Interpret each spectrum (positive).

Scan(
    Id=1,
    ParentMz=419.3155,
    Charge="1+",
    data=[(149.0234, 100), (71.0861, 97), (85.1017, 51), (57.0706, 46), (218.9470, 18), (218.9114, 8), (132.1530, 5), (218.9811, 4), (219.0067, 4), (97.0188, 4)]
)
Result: Ion C26H43O4+, likely [M+H]+ of C26H42O4; structure open. Confidence 0.97. Observed at 3.1 min.
Possible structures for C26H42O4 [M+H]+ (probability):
- 30% Diisononyl phthalate, CC(C)CCCCCCOC(=O)c1ccccc1C(=O)OCCCCCCC(C)C
- 5% Bis(3,5,5-trimethylhexyl) phthalate, CC(CCOC(=O)c1ccccc1C(=O)OCCC(C)CC(C)(C)C)CC(C)(C)C
- 3% bis(2,4-dimethylheptyl) benzene-1,2-dicarboxylate, CCCC(C)CC(C)COC(=O)c1ccccc1C(=O)OCC(C)CC(C)CCC
- 62% not listed
Peak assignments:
- 57.0706 = C4H9+
- 71.0861 = C5H11+
- 85.1017 = C6H13+
- 149.0234 = C8H5O3+

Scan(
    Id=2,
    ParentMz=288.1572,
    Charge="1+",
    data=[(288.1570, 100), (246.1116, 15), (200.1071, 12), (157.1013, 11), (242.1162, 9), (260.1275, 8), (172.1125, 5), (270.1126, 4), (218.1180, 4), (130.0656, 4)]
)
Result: Ion formula probably C15H23NNaO3+. This scan alone may not settle the call. Confidence 0.69. Observed at 3.5 min.
Possible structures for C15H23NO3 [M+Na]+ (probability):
- 27% N-methyl-1-(3,4,5-trimethoxyphenyl)pent-4-en-2-amine, C=CCC(Cc1cc(OC)c(OC)c(OC)c1)NC
- 73% not listed
Peak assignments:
- 130.0656 = C9H8N+
- 157.1013 = C12H13+
- 172.1125 = C12H14N+
- 200.1071 = C13H14NO+ (loss of C2H9NaO2)
- 218.1180 = C13H16NO2+ (loss of C2H7NaO)
- 242.1162 = C13H17NNaO2+ (loss of C2H6O)
- 288.1570 = C15H23NNaO3+ precursor

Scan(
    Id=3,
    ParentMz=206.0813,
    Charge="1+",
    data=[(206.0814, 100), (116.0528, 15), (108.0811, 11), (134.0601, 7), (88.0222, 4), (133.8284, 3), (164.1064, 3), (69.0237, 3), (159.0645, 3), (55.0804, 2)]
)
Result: Composition C11H12NO3+; not identified further. This scan alone may not settle the call. Observed at 3.1 min.

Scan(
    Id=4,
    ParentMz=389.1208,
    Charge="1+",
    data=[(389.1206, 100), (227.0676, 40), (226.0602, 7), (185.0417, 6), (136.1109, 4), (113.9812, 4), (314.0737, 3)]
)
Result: Ion C18H22NaO8+, likely [M+Na]+ of C18H22O8; structure open. Confidence 0.75. Observed at 3.2 min.
Possible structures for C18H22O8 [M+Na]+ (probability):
- 20% EiM07-15922, Cc1cc(OC2OC(CO)C(O)C(O)C2O)c2c(C)c(C)c(=O)oc2c1
- 13% EiM07-15878, CCc1cc(=O)oc2cc(C)cc(OC3OC(CO)C(O)C(O)C3O)c12
- 11% Cc1c(C)c2ccc(OC3OC(CO)C(O)C(O)C3O)c(C)c2oc1=O
- 8% CCc1cc(=O)oc2c(C)c(OC3OC(CO)C(O)C(O)C3O)ccc12
- 4% COc1cc2cccc(C)c2c(OC2OC(CO)C(O)C(O)C2O)c1O
- 44% not listed
Peak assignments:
- 185.0417 = C6H10NaO5+
- 226.0602 = C12H11NaO3+•
- 227.0676 = C12H12NaO3+
- 389.1206 = C18H22NaO8+ precursor

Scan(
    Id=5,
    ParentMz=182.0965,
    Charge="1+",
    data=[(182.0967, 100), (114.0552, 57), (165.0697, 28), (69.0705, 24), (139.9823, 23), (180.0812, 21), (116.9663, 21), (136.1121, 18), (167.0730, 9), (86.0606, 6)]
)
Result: Composition C13H12N+; not identified further. Observed at 3.3 min.

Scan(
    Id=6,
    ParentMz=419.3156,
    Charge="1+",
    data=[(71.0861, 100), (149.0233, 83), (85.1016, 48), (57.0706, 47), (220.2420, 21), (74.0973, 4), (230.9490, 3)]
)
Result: Ion C26H43O4+, likely [M+H]+ of C26H42O4; structure open. Class: Benzene and substituted derivatives. Confidence 0.97. Observed at 3.4 min.
Possible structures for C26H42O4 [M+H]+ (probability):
- 30% Diisononyl phthalate, CC(C)CCCCCCOC(=O)c1ccccc1C(=O)OCCCCCCC(C)C
- 5% Bis(3,5,5-trimethylhexyl) phthalate, CC(CCOC(=O)c1ccccc1C(=O)OCCC(C)CC(C)(C)C)CC(C)(C)C
- 3% bis(2,4-dimethylheptyl) benzene-1,2-dicarboxylate, CCCC(C)CC(C)COC(=O)c1ccccc1C(=O)OCC(C)CC(C)CCC
- 62% not listed
Peak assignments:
- 57.0706 = C4H9+
- 71.0861 = C5H11+
- 85.1016 = C6H13+
- 149.0233 = C8H5O3+

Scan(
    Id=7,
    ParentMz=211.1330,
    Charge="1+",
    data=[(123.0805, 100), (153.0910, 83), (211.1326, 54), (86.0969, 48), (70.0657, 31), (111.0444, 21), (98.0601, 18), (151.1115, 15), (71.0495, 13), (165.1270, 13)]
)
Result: Losses from the precursor: CH2O2 to 165.1270, C2H4O2 to 151.1115. By mass alone: 123.0805 C8H11O+, 111.0444 C6H7O2+, 86.0969 C5H12N+, 71.0495 C4H7O+. Possible markers: 86.0969 (leucine or isoleucine immonium). Observed at 3.5 min.

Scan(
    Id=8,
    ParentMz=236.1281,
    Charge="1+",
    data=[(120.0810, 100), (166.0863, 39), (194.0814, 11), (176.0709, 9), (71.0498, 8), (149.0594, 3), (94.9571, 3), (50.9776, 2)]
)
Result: Tentatively Phe-C4:0, CCCC(=O)NC(Cc1ccccc1)C(=O)O (C13H17NO3, [M+H]+). Class: Carboxylic acids and derivatives. Confidence 0.52. Observed at 3.2 min.
Possible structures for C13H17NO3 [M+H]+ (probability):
- 52% Phe-C4:0, CCCC(=O)NC(Cc1ccccc1)C(=O)O
- 18% 2-(2-methylpropanoylamino)-3-phenylpropanoic acid, CC(C)C(=O)NC(Cc1ccccc1)C(=O)O
- 30% not listed
Peak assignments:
- 71.0498 = C4H7O+
- 120.0810 = C8H10N+
- 166.0863 = C9H12NO2+ (loss of C4H6O)
- 176.0709 = C10H10NO2+ (loss of C3H8O)
- 194.0814 = C10H12NO3+ (loss of C3H6)

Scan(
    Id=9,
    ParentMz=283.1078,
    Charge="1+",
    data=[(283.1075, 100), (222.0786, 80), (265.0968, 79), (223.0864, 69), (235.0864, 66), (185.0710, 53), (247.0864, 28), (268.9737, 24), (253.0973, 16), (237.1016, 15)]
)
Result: Ion C16H15N2O3+, likely [M+H]+ of C16H14N2O3; structure open. Confidence 0.88. Observed at 3.5 min.
Possible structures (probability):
- 13% O=C(CO)CCC(=O)c1nccc2c1[nH]c1ccccc12 as [M+H]+ (in silico)
- 7% 3,4,5-trihydroxy-1-(9H-pyrido[3,4-b]indol-1-yl)pentan-1-one, O=C(CC(O)C(O)CO)c1nccc2c1[nH]c1ccccc12 as [M+H-H2O]+
- 3% OCC(O)C1C=C(O)c2nccc3c4ccccc4n1c23 as [M+H]+ (in silico)
- 77% not listed
Peak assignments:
- 185.0710 = C11H9N2O+ (loss of C5H6O2)
- 222.0786 = C14H10N2O+•
- 223.0864 = C14H11N2O+ (loss of C2H4O2)
- 235.0864 = C15H11N2O+ (loss of CH4O2)
- 247.0864 = C16H11N2O+ (loss of 2 H2O)
- 253.0973 = C15H13N2O2+ (loss of CH2O)
- 265.0968 = C16H13N2O2+ (loss of H2O)
- 283.1075 = C16H15N2O3+ precursor

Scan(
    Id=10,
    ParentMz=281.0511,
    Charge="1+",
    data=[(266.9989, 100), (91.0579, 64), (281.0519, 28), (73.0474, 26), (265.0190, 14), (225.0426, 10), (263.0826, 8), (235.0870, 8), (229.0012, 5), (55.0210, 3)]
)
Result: Likely siloxane background ion. Confidence 0.95. Observed at 3.0 min.

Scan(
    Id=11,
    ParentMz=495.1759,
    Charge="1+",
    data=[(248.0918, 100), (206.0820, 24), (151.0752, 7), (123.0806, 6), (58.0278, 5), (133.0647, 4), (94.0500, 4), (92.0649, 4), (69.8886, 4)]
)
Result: Possibly a dimer of the ion at 248.0918. Ranked ion formulas (unconfirmed): C26H27N2O8+ (score 0.79, explains 80%). Top candidate: [M+H]+ of C26H26N2O8. If C26H27N2O8+: main product ions: 248.0918 C13H14NO4+, 206.0820 C11H12NO3+, 151.0752 C9H11O2+, 133.0647 C9H9O+, 123.0806 C8H11O+. Observed at 3.1 min.

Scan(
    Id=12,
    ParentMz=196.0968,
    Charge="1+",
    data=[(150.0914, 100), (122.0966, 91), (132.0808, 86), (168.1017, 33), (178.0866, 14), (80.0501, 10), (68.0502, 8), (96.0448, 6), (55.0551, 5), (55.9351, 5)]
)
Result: Tentatively 2-(2-formylpyrrol-1-yl)-3-methylbutanoic acid, CC(C)C(C(=O)O)n1cccc1C=O (C10H13NO3, [M+H]+). Confidence 0.56. Observed at 3.3 min.
Possible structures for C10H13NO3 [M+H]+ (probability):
- 56% 2-(2-formylpyrrol-1-yl)-3-methylbutanoic acid, CC(C)C(C(=O)O)n1cccc1C=O
- 4% 5-formyl-4-(2-methylpropyl)-1H-pyrrole-3-carboxylic acid, CC(C)Cc1c(C(=O)O)c[nH]c1C=O
- 3% 3-tert-butyl-4-formyl-1H-pyrrole-2-carboxylic acid, CC(C)(C)c1c(C=O)c[nH]c1C(=O)O
- 37% not listed
Peak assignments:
- 55.0551 = C4H7+
- 68.0502 = C4H6N+
- 80.0501 = C5H6N+
- 96.0448 = C5H6NO+
- 122.0966 = C8H12N+ (loss of C2H2O3)
- 132.0808 = C9H10N+ (loss of CH2O2 + H2O)
- 150.0914 = C9H12NO+ (loss of CH2O2)
- 168.1017 = C9H14NO2+ (loss of CO)
- 178.0866 = C10H12NO2+ (loss of H2O)

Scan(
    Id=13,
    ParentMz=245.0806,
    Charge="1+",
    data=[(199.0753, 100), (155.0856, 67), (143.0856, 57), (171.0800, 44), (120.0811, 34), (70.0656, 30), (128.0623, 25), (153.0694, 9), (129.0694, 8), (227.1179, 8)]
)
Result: Losses from the precursor: CH2O2 to 199.0753, C2H2O3 to 171.0800. By mass alone: 155.0856 C12H11+, 143.0856 C11H11+, 70.0656 C4H8N+. Possible markers: 70.0656 (proline immonium). Observed at 3.0 min.

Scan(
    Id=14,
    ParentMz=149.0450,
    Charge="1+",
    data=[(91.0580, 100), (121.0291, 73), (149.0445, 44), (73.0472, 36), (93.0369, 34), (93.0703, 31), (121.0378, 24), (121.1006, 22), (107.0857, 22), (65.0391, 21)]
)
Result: Unknown. Observed at 3.1 min.

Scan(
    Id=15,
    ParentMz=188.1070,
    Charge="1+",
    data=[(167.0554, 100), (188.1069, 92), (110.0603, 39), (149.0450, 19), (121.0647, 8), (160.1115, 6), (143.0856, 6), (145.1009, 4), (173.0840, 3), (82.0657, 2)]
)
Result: Composition C12H14NO+; not identified further. This scan alone may not settle the call. Observed at 3.3 min.

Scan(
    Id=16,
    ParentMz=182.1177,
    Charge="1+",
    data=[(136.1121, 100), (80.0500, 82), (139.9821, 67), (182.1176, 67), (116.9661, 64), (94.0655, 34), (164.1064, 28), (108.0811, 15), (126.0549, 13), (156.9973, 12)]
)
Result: Ion C10H16NO2+, likely [M+H]+ of C10H15NO2; structure open. Confidence 0.86. Observed at 3.4 min.
Peak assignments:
- 80.0500 = C5H6N+
- 94.0655 = C6H8N+ (loss of C4H8O2)
- 108.0811 = C7H10N+ (loss of C3H6O2)
- 126.0549 = C6H8NO2+ (loss of C4H8)
- 136.1121 = C9H14N+ (loss of CH2O2)
- 164.1064 = C10H14NO+ (loss of H2O)
- 182.1176 = C10H16NO2+ precursor

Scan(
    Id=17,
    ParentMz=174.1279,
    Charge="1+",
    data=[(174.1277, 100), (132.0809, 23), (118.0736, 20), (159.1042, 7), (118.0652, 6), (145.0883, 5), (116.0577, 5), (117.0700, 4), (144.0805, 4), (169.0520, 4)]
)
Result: Ion C12H16N+, likely [M+H]+ of C12H15N; structure open. Confidence 0.89. Observed at 3.1 min.
Possible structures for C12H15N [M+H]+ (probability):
- 19% 2,2,4-Trimethyl-1,2-dihydroquinoline, CC1=CC(C)(C)Nc2ccccc21
- 81% not listed
Peak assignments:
- 117.0700 = C9H9+ (loss of C3H7N)
- 118.0652 = C8H8N+ (loss of C4H8)
- 132.0809 = C9H10N+ (loss of C3H6)
- 144.0805 = C10H10N+ (loss of C2H6)
- 145.0883 = C10H11N+•
- 159.1042 = C11H13N+•
- 174.1277 = C12H16N+ precursor

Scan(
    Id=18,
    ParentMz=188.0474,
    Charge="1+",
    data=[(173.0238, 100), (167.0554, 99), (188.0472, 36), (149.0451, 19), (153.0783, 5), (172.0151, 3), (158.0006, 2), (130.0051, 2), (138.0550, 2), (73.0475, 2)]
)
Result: Composition C8H11ClNO2+; not identified further. May be an in-source fragment. Observed at 3.5 min.

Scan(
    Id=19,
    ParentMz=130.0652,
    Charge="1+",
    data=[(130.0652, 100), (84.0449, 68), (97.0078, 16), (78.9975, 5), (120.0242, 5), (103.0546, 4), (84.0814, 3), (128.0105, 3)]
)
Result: Ion formula probably C9H8N+. Observed at 3.3 min.

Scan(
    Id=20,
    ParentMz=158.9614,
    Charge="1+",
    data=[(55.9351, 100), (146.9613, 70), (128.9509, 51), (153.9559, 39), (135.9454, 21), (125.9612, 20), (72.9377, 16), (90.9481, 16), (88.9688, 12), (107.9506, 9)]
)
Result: Likely inorganic or metal-containing ion. Confidence 0.80. Observed at 3.4 min.

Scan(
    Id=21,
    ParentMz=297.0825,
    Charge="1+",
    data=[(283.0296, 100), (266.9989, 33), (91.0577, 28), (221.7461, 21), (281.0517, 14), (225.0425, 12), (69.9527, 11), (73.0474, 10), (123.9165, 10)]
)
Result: Reads as iron adduct ion (FeC10H25O4S+). Confidence 0.68. Observed at 3.5 min.

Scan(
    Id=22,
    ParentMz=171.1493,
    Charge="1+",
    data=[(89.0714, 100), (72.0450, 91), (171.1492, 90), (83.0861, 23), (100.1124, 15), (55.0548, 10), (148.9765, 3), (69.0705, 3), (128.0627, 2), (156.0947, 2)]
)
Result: Ion C9H19N2O+, likely [M+H]+ of C9H18N2O; structure open. Confidence 0.89. Observed at 3.4 min.
Possible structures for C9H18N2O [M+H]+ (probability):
- 28% 3-Cyclohexyl-1,1-dimethylurea, CN(C)C(=O)NC1CCCCC1
- 72% not listed
Peak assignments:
- 55.0548 = C4H7+
- 72.0450 = C3H6NO+ (loss of C6H13N)
- 83.0861 = C6H11+ (loss of C3H8N2O)
- 89.0714 = C3H9N2O+ (loss of C6H10)
- 100.1124 = C6H14N+ (loss of C3H5NO)
- 171.1492 = C9H19N2O+ precursor

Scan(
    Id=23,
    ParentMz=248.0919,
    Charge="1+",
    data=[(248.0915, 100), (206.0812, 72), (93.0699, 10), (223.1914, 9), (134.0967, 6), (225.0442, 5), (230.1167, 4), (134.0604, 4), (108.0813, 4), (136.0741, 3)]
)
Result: Composition C13H14NO4+; not identified further. This scan alone may not settle the call. Confidence 0.98. Observed at 3.4 min.
Peak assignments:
- 93.0699 = C7H9+
- 108.0813 = C7H10N+
- 134.0604 = C8H8NO+
- 134.0967 = C9H12N+
- 206.0812 = C11H12NO3+ (loss of C2H2O)
- 248.0915 = C13H14NO4+ precursor

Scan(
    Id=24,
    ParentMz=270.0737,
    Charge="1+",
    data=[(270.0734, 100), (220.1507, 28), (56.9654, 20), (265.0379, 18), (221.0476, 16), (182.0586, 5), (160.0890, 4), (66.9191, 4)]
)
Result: Ion formula probably C13H13NNaO4+. Another ion of the same compound would help confirm this. Observed at 3.1 min.

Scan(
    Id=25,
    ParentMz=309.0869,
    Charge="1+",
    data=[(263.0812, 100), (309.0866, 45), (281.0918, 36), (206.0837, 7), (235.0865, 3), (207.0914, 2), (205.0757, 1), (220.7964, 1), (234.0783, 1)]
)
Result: [M+H]+ of C17H12N2O4, probably Flazin, O=C(O)c1cc2c([nH]c3ccccc32)c(-c2ccc(CO)o2)n1. Confidence 0.76. Observed at 3.4 min.
Possible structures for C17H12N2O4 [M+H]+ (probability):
- 76% Flazin, O=C(O)c1cc2c([nH]c3ccccc32)c(-c2ccc(CO)o2)n1
- 24% not listed
Peak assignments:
- 263.0812 = C16H11N2O2+ (loss of CH2O2)
- 281.0918 = C16H13N2O3+ (loss of CO)
- 309.0866 = C17H13N2O4+ precursor

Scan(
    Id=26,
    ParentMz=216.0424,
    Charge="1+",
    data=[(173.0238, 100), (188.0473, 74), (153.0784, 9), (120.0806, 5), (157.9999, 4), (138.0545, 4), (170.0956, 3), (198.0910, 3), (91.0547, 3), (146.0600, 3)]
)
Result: [M+H]+ of C9H10ClNO3; a weak lead is N-(4-chloro-2,5-dimethoxyphenyl)formamide, COc1cc(NC=O)c(OC)cc1Cl or something close to it. Class: Benzene and substituted derivatives. Confidence 0.50. Observed at 3.5 min.
Possible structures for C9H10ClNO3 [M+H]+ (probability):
- 34% N-(4-chloro-2,5-dimethoxyphenyl)formamide, COc1cc(NC=O)c(OC)cc1Cl
- 66% not listed
Peak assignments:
- 120.0806 = C8H10N+ (loss of CHClO3)
- 173.0238 = C7H8ClNO2+•
- 188.0473 = C8H11ClNO2+ (loss of CO)

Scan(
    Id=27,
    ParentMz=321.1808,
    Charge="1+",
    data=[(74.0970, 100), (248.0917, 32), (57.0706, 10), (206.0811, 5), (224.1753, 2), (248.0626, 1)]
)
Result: Ion C17H25N2O4+, likely [M+H]+ of C17H24N2O4; structure open. Confidence 0.84. Observed at 3.1 min.
Peak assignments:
- 57.0706 = C4H9+
- 74.0970 = C4H12N+
- 206.0811 = C11H12NO3+
- 248.0917 = C13H14NO4+ (loss of C4H11N)

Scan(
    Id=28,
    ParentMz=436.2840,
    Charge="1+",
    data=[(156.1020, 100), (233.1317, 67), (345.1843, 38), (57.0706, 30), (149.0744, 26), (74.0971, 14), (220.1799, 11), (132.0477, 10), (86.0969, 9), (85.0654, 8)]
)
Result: By mass alone: 156.1020 C8H14NO2+, 86.0969 C5H12N+, 85.0654 C5H9O+. Observed at 3.3 min.

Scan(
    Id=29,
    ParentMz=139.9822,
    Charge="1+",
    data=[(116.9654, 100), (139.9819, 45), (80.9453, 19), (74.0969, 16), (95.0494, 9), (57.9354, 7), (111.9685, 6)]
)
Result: Likely inorganic or metal-containing ion. Confidence 0.80. Observed at 3.2 min.

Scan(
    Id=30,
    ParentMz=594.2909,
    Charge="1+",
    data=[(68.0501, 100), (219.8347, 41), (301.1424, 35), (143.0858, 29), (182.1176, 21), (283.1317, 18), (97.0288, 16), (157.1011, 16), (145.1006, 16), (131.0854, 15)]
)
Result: By mass alone: 157.1011 C12H13+, 143.0858 C11H11+, 131.0854 C10H11+, 97.0288 C5H5O2+, 68.0501 C4H6N+. Observed at 3.2 min.

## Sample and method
Organisms in the study include: Botrytis cinerea, Bacillus subtilis
MS platform: Q Exactive HF
Method: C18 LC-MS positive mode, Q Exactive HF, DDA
Dataset: Botrytis-Bacillus - Interaction
Keywords: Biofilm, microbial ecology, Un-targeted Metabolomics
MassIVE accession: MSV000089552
